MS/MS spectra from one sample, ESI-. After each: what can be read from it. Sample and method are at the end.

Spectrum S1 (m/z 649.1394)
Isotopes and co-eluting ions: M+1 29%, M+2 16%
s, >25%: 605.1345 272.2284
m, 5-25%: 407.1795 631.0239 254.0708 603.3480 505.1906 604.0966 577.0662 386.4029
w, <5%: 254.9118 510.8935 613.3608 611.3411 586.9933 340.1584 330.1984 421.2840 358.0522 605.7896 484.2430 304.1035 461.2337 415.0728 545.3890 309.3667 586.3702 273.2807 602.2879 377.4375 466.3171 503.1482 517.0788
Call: Tentative composition C29H29O17-. A better scan would help confirm this. Some main peaks are unassigned, so the spectrum may be mixed. Retention time: 4132 s. CE 35.

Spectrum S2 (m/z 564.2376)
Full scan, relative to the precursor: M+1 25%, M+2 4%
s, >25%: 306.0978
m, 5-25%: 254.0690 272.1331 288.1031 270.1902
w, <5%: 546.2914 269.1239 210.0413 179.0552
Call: Ranked ion formulas (unconfirmed): C27H38N3O8S- (86% of fragment height). Retention time: 3825 s. CE 35.

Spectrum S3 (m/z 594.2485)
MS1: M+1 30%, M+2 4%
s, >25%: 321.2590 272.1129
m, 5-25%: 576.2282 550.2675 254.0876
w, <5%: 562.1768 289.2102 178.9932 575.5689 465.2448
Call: Ranked ion formulas (unconfirmed): C29H41NO10P- (71% of fragment height). Retention time: 3855 s. CE 35.

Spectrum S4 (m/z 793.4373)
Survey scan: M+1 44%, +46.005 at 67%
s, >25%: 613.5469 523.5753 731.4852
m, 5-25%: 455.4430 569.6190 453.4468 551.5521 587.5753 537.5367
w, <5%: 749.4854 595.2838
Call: Tentative composition C42H65O14-. Some main peaks are unassigned, so the spectrum may be mixed. Retention time: 4192 s. CE 35.

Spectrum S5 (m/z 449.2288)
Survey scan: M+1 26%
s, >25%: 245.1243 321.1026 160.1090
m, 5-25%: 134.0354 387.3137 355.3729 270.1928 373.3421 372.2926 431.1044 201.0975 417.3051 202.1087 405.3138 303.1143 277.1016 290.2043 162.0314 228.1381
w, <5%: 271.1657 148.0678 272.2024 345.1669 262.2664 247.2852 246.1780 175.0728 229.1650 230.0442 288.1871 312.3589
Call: Unassigned. Retention time: 3950 s. CE 35.

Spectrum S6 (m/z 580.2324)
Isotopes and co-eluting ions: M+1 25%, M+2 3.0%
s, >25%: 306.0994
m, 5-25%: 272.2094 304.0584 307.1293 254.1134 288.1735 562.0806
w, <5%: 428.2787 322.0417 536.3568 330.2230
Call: Ranked ion formulas (unconfirmed): C27H38N3O9S- (67% of fragment height). Retention time: 3572 s. CE 35.

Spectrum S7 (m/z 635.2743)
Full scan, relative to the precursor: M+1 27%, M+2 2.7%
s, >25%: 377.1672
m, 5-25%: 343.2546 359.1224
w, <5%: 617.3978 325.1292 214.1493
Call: Ranked ion formulas (unconfirmed): C31H44N2O10P- (87% of fragment height). Retention time: 3624 s. CE 35.

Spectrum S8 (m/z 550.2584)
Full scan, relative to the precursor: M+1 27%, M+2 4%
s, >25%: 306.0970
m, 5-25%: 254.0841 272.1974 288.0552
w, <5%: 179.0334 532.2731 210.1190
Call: Ranked ion formulas (unconfirmed): C27H40N3O7S- (93% of fragment height). Retention time: 4168 s. CE 35.

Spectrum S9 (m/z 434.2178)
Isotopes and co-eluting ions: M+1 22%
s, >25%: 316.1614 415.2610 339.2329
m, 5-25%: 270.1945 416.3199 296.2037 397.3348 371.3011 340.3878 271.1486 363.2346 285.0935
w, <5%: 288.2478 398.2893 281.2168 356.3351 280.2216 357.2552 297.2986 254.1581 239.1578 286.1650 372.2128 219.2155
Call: Tentative composition C23H32NO7-. Some main peaks are unassigned, so the spectrum may be mixed. Retention time: 3620 s. CE 35.

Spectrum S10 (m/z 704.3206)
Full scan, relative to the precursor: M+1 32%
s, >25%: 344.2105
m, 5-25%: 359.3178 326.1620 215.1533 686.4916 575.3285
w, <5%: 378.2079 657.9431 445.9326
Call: No annotation. Retention time: 4147 s. CE 35.

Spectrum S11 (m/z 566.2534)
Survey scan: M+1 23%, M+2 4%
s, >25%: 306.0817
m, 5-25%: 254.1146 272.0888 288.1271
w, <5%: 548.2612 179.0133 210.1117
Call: Ranked ion formulas (unconfirmed): C27H40N3O8S- (92% of fragment height). Retention time: 3631 s. CE 35.

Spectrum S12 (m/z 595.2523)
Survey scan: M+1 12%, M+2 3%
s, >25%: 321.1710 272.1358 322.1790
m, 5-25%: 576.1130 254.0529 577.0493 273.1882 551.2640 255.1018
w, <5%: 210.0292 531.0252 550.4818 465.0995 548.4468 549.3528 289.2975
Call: Tentative composition C24H43F3O11P-. This ion alone may not settle the call. Confidence 0.52. Retention time: 3857 s. CE 35.
Annotated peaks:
- 255.1018 = C16H15O3-
- 273.1882 = C15H26FO3-

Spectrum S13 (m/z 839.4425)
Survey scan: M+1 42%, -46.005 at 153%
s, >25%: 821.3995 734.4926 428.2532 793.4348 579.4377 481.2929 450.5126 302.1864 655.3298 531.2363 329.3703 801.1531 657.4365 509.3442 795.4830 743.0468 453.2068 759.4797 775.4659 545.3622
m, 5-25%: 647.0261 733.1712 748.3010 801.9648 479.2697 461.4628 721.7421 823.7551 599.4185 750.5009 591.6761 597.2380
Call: Tentative composition C43H67O16-. This ion alone may not settle the call. Retention time: 4188 s. CE 35.

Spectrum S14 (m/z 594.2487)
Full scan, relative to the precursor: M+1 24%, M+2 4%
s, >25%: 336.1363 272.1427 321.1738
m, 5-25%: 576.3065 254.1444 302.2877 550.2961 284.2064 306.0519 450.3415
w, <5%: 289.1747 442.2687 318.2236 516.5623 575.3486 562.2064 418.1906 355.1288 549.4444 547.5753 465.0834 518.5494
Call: Ranked ion formulas (unconfirmed): C28H40N3O9S- (65% of fragment height). Retention time: 3676 s. CE 35.

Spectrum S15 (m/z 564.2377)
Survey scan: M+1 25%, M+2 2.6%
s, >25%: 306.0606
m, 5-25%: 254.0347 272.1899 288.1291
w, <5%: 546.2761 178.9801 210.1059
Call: Ranked ion formulas (unconfirmed): C27H38N3O8S- (92% of fragment height). Retention time: 3736 s. CE 35.

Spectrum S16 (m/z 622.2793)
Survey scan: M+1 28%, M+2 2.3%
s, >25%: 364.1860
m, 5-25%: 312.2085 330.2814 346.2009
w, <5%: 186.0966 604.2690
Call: Ranked ion formulas (unconfirmed): C36H42F2NO4S- (93% of fragment height); C39H41FNO3S- (93% of fragment height). Retention time: 3856 s. CE 35.

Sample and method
Listed for the study as a whole: Petroselinum crispum, blank sample
MS platform: LTQ-FT (Thermo Fisher Scientific)
Sample: tissue: root; organism: Petroselinum crispum; treatment: cultivation shelf grown
Study: LC-MS analysis of parsley
